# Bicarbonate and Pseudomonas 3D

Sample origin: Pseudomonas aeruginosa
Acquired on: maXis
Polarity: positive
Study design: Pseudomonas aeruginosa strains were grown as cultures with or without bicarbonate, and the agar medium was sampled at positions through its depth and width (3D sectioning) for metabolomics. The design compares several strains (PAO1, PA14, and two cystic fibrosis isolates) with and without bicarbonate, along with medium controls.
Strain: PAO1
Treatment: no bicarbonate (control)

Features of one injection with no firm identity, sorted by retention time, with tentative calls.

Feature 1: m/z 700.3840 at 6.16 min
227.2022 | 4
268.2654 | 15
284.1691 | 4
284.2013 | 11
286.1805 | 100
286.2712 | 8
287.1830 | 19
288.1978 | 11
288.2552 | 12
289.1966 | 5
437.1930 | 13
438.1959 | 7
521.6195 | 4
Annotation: Unassigned.

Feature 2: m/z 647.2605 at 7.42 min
91.0565 | 5
133.0815 | 5
164.9235 | 5
171.1408 | 4
237.9139 | 4
257.0287 | 4 = C10H9O8+
275.2076 | 5
301.1375 | 4
302.1650 | 5
321.2391 | 5
331.2350 | 6
333.2084 | 5
333.2406 | 9
333.2712 | 6
335.1264 | 100
335.2198 | 5
336.1277 | 21
336.2571 | 4
337.1232 | 12
351.1554 | 4 = C20H24NaO4+
366.3015 | 6
368.2181 | 5
411.0989 | 5 = C27H16NaO3+
431.3528 | 5
466.2172 | 5
504.7514 | 5
516.2667 | 4
548.3660 | 4
562.3909 | 5
611.3875 | 4
Annotation: Ion formula probably C38H40NaO8+. Confidence 0.52.

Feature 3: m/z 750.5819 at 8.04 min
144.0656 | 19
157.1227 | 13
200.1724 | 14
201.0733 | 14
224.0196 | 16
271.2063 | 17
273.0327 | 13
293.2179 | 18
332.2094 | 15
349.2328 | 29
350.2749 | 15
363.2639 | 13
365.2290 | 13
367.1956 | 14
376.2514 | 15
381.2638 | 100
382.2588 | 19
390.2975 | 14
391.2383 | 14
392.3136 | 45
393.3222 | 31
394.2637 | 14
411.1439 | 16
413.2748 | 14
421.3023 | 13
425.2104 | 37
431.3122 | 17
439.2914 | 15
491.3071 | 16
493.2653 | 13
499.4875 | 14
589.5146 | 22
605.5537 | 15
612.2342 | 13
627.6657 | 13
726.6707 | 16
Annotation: Small ions: 157.1227 C9H17O2+, 144.0656 C6H10NO3+.

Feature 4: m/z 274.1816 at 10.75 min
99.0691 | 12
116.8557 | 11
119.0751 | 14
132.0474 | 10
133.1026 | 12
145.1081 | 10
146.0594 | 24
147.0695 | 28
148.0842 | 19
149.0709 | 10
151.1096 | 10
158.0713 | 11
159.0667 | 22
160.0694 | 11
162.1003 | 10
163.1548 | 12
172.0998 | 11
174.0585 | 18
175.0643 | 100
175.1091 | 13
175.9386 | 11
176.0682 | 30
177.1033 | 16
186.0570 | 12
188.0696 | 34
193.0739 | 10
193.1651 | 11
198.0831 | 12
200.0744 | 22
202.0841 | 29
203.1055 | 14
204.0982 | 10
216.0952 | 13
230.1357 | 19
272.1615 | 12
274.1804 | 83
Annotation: Ion formula probably C17H24NO2+. Much of the strong signal is not assigned to this ion.
